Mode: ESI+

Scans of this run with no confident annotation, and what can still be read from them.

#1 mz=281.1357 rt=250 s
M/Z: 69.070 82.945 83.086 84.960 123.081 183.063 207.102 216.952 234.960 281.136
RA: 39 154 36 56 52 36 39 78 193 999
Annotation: Best ion formula, uncertain: C13H22NaO5+. This ion alone may not settle the call.

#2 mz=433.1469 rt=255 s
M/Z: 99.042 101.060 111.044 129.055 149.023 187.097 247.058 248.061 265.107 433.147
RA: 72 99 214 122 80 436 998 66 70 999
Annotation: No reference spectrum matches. Ranked ion formulas (unconfirmed): C20H26NaO9+ (89% of fragment height). Fragments with one fitting formula: 129.055 C6H9O3+, 111.044 C6H7O2+, 101.060 C5H9O2+.

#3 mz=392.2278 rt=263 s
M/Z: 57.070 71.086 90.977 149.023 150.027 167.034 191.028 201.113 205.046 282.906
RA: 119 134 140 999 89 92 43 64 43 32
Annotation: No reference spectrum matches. No formula scored well. Fragments with one fitting formula: 71.086 C5H11+, 57.070 C4H9+.

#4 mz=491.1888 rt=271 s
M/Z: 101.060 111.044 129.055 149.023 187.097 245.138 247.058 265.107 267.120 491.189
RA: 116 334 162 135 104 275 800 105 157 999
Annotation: Best ion formula, uncertain: C23H32NaO10+.
Peak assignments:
101.060 C5H9O2+
111.044 C6H7O2+
129.055 C6H9O3+
149.023 C8H5O3+
187.097 C9H15O4+
245.138 C12H21O5+
247.058 C11H12NaO5+
265.107 C14H17O5+
267.120 C12H20NaO5+
491.189 C23H32NaO10+ precursor
Structure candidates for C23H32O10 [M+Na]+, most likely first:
CC(O)COC(=O)CCCCC(=O)OC(C)COC(=O)c1ccccc1C(=O)OC(C)CO: 17%
none of these: 83%

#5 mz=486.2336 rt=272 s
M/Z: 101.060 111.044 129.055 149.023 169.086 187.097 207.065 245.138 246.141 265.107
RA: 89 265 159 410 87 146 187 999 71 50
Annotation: Tentatively CC(O)COC(=O)CCCCC(=O)OC(C)COC(=O)c1ccccc1C(=O)OC(C)CO or a related isomer (C23H32O10, [M+NH4]+).
Peak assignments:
101.060 C5H9O2+
111.044 C6H7O2+
129.055 C6H9O3+
149.023 C8H5O3+
169.086 C9H13O3+
187.097 C9H15O4+
207.065 C11H11O4+
245.138 C12H21O5+
265.107 C14H17O5+

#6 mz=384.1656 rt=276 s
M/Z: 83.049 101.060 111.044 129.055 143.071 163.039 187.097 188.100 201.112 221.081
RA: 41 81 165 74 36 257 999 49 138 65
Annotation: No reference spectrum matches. Ranked ion formulas (unconfirmed): C18H26NO8+ (87% of fragment height). Top candidate: [M+NH4]+ of C18H22O8. Under C18H26NO8+: fragments: 221.081 C12H13O4+, 201.112 C10H17O4+, 187.097 C9H15O4+, 163.039 C9H7O3+, 129.055 C6H9O3+, 111.044 C6H7O2+, 101.060 C5H9O2+, 83.049 C5H7O+.

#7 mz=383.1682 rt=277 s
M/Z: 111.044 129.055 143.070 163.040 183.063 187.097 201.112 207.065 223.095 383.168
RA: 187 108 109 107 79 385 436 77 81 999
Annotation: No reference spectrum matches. Ranked ion formulas (unconfirmed): C17H28NaO8+ (92% of fragment height). Fragments with one fitting formula: 143.070 C7H11O3+, 129.055 C6H9O3+, 111.044 C6H7O2+.

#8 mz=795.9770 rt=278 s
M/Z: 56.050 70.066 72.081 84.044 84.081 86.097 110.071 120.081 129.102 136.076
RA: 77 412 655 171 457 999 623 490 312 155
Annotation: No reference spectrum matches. No formula scored well. Fragments with one fitting formula: 136.076 C8H10NO+, 129.102 C6H13N2O+, 120.081 C8H10N+, 110.071 C5H8N3+, 86.097 C5H12N+, 84.081 C5H10N+, 84.044 C4H6NO+, 72.081 C4H10N+, 70.066 C4H8N+, 56.050 C3H6N+. Possible markers: 136.076 (tyrosine immonium), 120.081 (phenylalanine immonium), 110.071 (histidine immonium).

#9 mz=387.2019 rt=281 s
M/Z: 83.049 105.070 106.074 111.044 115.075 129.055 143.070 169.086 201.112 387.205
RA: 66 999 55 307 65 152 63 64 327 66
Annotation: Best ion formula, uncertain: C19H31O8+. This ion alone may not settle the call.
Peak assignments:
83.049 C5H7O+
105.070 C8H9+
111.044 C6H7O2+
115.075 C6H11O2+
129.055 C6H9O3+
143.070 C7H11O3+
169.086 C9H13O3+
201.112 C10H17O4+
387.205 C19H31O8+ precursor

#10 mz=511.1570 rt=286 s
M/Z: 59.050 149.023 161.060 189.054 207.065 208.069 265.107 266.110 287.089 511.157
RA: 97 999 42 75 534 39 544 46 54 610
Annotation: Tentatively CC(O)COC(=O)c1ccc(C(=O)OCC(C)OC(=O)c2ccc(C(=O)OCC(C)O)cc2)cc1 or a related isomer (C25H28O10, [M+Na]+).
Peak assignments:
59.050 C3H7O+
149.023 C8H5O3+
161.060 C10H9O2+
189.054 C11H9O3+
207.065 C11H11O4+
265.107 C14H17O5+
287.089 C14H16NaO5+
511.157 C25H28NaO10+ precursor
Structure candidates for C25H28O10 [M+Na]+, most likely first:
CC(O)COC(=O)c1ccc(C(=O)OCC(C)OC(=O)c2ccc(C(=O)OCC(C)O)cc2)cc1: 25%
CC(O)COC(=O)c1ccccc1C(=O)OCC(C)OC(=O)c1ccccc1C(=O)OCC(C)O (in silico): 6%
none of these: 69%

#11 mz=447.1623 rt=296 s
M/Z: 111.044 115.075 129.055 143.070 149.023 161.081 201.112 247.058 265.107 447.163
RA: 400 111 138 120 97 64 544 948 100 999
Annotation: Best ion formula, uncertain: C21H28NaO9+.
Peak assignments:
111.044 C6H7O2+
115.075 C6H11O2+
129.055 C6H9O3+
143.070 C7H11O3+
149.023 C8H5O3+
161.081 C7H13O4+
201.112 C10H17O4+
247.058 C11H12NaO5+
265.107 C14H17O5+
447.163 C21H28NaO9+ precursor

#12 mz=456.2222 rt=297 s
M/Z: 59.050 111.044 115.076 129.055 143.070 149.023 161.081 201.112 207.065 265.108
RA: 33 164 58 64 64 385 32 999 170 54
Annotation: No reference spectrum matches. Ranked ion formulas (unconfirmed): C22H34NO9+ (80% of fragment height). Under C22H34NO9+: assigned ions: 207.065 C11H11O4+, 201.112 C10H17O4+, 149.023 C8H5O3+, 143.070 C7H11O3+, 129.055 C6H9O3+, 115.076 C6H11O2+, 111.044 C6H7O2+.

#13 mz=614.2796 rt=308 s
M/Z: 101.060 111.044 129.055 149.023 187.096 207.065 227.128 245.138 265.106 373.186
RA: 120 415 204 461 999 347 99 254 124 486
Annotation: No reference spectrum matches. Ranked ion formulas (unconfirmed): C29H44NO13+ (92% of fragment height). Fragments with one fitting formula: 129.055 C6H9O3+, 111.044 C6H7O2+, 101.060 C5H9O2+.

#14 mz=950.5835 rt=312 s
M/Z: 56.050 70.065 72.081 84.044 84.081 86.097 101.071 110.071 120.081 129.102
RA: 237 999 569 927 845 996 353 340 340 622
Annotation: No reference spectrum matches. No formula scored well. Fragments with one fitting formula: 129.102 C6H13N2O+, 120.081 C8H10N+, 110.071 C5H8N3+, 101.071 C4H9N2O+, 86.097 C5H12N+, 84.081 C5H10N+, 84.044 C4H6NO+, 72.081 C4H10N+, 70.065 C4H8N+, 56.050 C3H6N+. Possible markers: 120.081 (phenylalanine immonium), 110.071 (histidine immonium), 86.097 (leucine or isoleucine immonium).

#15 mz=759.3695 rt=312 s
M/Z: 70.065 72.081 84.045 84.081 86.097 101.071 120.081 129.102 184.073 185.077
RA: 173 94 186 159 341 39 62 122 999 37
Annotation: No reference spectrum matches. Ranked ion formulas (unconfirmed): C39H55N2O13+ (94% of fragment height). Fragments with one fitting formula: 129.102 C6H13N2O+, 120.081 C8H10N+, 86.097 C5H12N+, 84.081 C5H10N+, 84.045 C4H6NO+, 72.081 C4H10N+, 70.065 C4H8N+. Possible markers: 84.081 (lysine or pipecolate immonium), 84.045 (glutamate or glutamine fragment), 70.065 (proline immonium).
